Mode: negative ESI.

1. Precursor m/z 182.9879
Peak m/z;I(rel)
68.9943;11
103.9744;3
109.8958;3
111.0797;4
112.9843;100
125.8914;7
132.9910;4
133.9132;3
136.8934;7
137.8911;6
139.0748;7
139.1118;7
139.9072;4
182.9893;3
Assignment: Reads as inorganic or metal-containing ion. The spectrum may be mixed. tR 24.3 min. Energy setting: 21.5.

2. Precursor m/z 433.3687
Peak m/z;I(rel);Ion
62.0510;2;
185.1220;2;
335.3396;2;
389.3791;7;C27H49O- (CO2 lost)
433.3687;100;precursor
Assignment: Likely formula C28H50O3 ([M-H]-, ion C28H49O3-). tR 24.3 min. Energy setting: 21.5.

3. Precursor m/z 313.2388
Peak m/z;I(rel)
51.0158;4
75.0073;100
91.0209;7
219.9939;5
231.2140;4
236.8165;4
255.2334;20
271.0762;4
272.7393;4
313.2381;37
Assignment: Likely formula C18H34O4 ([M-H]-, ion C18H33O4-). tR 24.3 min. Energy setting: 21.5.

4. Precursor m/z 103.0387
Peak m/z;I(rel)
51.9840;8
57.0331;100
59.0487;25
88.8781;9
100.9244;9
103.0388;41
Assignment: Neutral losses: CO2 to 59.0487, CH2O2 to 57.0331. tR 24.3 min. Energy setting: 21.5.

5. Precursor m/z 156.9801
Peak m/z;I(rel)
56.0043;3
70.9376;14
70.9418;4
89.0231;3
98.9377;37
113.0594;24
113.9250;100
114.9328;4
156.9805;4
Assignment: Reads as inorganic or metal-containing ion. The spectrum may be mixed. tR 24.3 min. Energy setting: 21.5.

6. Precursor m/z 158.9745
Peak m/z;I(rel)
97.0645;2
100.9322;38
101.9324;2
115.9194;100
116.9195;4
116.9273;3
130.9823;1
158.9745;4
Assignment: Reads as inorganic or metal-containing ion. tR 24.3 min. Energy setting: 21.5.

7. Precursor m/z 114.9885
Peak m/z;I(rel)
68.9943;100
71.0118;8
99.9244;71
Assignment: Reads as inorganic or metal-containing ion. This scan alone may not settle the call. The spectrum may be mixed. tR 24.3 min. Energy setting: 21.5.

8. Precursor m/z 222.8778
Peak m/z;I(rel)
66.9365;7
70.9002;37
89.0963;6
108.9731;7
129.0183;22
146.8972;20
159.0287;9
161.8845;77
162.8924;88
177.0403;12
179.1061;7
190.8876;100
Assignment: Reads as inorganic or metal-containing ion. tR 24.3 min. Energy setting: 21.5.

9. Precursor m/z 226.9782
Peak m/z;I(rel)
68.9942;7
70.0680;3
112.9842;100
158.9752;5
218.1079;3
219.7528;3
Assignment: Reads as inorganic or metal-containing ion. This scan alone may not settle the call. tR 24.3 min. Energy setting: 21.5.

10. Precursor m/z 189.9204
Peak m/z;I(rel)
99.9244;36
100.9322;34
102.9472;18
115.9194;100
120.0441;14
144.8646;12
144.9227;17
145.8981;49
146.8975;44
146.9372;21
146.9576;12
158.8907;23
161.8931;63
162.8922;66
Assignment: Reads as inorganic or metal-containing ion. tR 24.3 min. Energy setting: 21.5.

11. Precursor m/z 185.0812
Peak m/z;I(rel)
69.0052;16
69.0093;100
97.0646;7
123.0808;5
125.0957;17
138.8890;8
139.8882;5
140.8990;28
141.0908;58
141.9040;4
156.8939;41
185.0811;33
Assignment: Neutral losses: CO2 to 141.0908. tR 24.3 min. Energy setting: 21.5.

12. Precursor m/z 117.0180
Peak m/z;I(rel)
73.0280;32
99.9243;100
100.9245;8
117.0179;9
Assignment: Reads as inorganic or metal-containing ion. The spectrum may be mixed. tR 24.3 min. Energy setting: 21.5.

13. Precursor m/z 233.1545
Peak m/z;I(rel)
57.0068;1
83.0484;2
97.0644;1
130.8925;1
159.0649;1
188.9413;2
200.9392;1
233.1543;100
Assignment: Reads as inorganic or metal-containing ion. This scan alone may not settle the call. tR 24.3 min. Energy setting: 21.5.

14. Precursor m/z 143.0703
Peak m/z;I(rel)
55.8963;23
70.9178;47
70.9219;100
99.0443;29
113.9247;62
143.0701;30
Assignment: Reads as inorganic or metal-containing ion. This scan alone may not settle the call. The spectrum may be mixed. tR 24.3 min. Energy setting: 21.5.

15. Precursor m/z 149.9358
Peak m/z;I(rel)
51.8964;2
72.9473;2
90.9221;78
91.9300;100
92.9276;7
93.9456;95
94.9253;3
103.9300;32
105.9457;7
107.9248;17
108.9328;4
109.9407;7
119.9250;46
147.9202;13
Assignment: Reads as inorganic or metal-containing ion. tR 24.3 min. Energy setting: 21.5.

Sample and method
Sample origin: Solanum lycopersicum
Mass spectrometer: Thermo Q Exactive Plus Orbitrap
Study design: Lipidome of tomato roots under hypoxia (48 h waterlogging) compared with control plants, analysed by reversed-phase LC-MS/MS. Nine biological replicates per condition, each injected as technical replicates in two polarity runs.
Sample metadata: strain: Moneymaker; treatment: hypoxia (48 h waterlogging); material: roots; method: C30 reversed phase, negative mode; extract: isopropanol/chloroform/methanol lipid extraction
Data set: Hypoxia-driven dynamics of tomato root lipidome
